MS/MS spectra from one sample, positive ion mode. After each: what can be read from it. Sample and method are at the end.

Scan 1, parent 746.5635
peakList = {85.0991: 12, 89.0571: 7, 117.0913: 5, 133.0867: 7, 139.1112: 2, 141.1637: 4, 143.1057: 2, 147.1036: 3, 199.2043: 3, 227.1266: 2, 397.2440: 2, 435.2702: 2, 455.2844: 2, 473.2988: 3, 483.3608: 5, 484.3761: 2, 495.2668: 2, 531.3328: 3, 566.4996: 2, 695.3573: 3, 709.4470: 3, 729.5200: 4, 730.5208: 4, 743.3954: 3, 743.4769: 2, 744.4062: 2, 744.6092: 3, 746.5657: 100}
Ion formula probably C37H80NO13+. tR 397 s.

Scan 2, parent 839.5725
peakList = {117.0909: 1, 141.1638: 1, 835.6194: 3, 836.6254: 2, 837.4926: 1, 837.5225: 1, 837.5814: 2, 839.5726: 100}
Ion formula probably C41H84NaO15+. Another ion of the same compound would help confirm this. tR 395 s.

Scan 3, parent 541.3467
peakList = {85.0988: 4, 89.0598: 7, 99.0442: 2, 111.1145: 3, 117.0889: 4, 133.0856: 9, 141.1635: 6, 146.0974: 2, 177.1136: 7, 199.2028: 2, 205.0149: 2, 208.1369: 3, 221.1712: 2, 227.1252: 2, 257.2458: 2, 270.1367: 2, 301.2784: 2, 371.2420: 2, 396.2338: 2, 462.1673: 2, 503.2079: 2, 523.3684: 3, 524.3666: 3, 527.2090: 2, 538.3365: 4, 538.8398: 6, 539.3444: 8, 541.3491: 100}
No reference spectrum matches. No confident formula. By mass alone: 141.1635 C10H21+, 133.0856 C6H13O3+, 99.0442 C5H7O2+, 89.0598 C4H9O2+. tR 391 s.

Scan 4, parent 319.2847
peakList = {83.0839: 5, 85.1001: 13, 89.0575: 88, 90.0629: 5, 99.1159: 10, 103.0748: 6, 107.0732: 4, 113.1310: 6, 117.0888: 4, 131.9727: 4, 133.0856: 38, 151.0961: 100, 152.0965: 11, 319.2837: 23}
Likely formula C18H38O4 ([M+H]+, ion C18H39O4+). This scan alone may not settle the call. (p = 0.78). tR 389 s.
Fragment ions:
  85.1001 = C6H13+
  99.1159 = C7H15+
  103.0748 = C5H11O2+
  151.0961 = C6H15O4+ (loss of C12H24)
  319.2837 = C18H39O4+ precursor

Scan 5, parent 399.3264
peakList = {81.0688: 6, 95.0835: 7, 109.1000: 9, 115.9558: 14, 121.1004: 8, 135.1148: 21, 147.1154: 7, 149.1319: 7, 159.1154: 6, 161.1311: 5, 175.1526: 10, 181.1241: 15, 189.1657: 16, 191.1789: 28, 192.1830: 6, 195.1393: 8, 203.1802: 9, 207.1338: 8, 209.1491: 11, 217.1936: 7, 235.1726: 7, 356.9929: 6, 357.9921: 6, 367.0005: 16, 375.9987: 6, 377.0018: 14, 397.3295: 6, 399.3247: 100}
Ion formula probably C27H43O2+. tR 396 s.

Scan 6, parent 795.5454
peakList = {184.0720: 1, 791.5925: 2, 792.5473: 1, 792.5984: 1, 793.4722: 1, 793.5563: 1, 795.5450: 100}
Ion formula probably C39H80NaO14+. Another ion of the same compound would help confirm this. tR 396 s.

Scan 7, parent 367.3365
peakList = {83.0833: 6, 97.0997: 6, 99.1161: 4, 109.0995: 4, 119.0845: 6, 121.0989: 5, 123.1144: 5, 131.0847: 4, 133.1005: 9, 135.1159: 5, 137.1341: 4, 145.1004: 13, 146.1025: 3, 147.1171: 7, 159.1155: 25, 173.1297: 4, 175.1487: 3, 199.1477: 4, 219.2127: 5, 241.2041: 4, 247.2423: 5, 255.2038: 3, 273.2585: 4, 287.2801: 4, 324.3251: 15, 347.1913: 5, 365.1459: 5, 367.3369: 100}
Ion formula probably C27H43+. tR 391 s.

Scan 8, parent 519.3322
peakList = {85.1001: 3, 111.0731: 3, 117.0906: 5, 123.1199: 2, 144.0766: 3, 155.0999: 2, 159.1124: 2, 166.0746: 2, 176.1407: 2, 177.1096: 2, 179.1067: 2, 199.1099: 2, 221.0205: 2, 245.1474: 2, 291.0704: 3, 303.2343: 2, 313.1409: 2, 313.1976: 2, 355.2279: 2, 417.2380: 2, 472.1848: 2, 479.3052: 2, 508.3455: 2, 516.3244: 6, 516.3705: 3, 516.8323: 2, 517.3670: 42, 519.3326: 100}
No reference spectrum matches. No confident formula. By mass alone: 159.1124 C7H15N2O2+, 144.0766 C5H10N3O2+. tR 393 s.

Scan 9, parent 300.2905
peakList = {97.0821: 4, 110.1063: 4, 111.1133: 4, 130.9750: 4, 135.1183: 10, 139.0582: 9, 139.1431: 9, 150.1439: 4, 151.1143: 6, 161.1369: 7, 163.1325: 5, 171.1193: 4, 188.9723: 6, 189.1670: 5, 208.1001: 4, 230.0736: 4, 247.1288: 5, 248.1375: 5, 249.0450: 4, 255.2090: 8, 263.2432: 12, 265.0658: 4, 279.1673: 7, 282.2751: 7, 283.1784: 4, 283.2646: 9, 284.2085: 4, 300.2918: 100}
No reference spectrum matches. No confident formula. Neutral losses: NH3 to 283.2646. tR 396 s.

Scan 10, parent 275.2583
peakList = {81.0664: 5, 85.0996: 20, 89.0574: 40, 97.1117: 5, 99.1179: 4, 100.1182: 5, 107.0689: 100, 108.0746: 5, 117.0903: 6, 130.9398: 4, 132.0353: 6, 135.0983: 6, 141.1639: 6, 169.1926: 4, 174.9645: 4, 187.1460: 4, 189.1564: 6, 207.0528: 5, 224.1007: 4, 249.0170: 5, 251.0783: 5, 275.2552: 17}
Ion formula C16H35O3+; adduct and structure open. This scan alone may not settle the call. tR 390 s.

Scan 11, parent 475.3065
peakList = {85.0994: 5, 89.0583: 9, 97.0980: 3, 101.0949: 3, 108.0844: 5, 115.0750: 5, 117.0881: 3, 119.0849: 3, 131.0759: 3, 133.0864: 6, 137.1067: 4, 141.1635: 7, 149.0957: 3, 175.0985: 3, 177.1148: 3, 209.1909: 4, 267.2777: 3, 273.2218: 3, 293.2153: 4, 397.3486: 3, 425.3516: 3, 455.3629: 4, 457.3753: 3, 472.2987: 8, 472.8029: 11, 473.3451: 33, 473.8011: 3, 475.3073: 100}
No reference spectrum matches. No confident formula. By mass alone: 141.1635 C10H21+, 137.1067 C8H13N2+, 133.0864 C6H13O3+, 119.0849 C9H11+, 115.0750 C6H11O2+. tR 393 s.

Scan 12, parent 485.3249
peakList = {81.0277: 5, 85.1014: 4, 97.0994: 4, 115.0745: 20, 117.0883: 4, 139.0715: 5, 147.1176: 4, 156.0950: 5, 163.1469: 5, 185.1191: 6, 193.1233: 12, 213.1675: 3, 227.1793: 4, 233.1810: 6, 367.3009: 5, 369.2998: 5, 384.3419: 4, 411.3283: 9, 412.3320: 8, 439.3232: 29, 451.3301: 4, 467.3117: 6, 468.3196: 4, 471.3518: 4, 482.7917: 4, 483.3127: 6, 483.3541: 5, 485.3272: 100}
Ion formula probably C30H45O5+. tR 394 s.

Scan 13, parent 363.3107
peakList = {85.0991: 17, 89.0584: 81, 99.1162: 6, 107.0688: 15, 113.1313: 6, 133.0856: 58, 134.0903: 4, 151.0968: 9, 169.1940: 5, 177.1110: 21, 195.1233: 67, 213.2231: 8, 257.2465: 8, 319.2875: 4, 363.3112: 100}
Ion formula C20H43O5+; adduct and structure open. This scan alone may not settle the call. (p = 0.94). tR 389 s.
Fragment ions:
  99.1162 = C7H15+
  151.0968 = C6H15O4+
  169.1940 = C12H25+ (loss of C8H18O5)
  195.1233 = C8H19O5+ (loss of C12H24)
  257.2465 = C16H33O2+ (loss of C4H10O3)
  363.3112 = C20H43O5+ precursor

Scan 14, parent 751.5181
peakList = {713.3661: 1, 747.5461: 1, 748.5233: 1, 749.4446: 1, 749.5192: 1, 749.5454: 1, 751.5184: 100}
Ion formula probably C37H76NaO13+. Another ion of the same compound would help confirm this. tR 396 s.

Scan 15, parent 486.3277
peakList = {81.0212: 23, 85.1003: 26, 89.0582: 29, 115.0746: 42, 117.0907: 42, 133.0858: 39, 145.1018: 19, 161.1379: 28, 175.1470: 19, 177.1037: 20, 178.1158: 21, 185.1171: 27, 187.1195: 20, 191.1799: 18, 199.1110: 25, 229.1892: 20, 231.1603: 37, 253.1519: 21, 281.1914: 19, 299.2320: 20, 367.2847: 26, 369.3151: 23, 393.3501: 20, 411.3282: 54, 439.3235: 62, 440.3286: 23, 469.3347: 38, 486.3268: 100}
Ion formula probably C30H45O5+. The selected precursor is its M+1 isotope peak. tR 393 s.
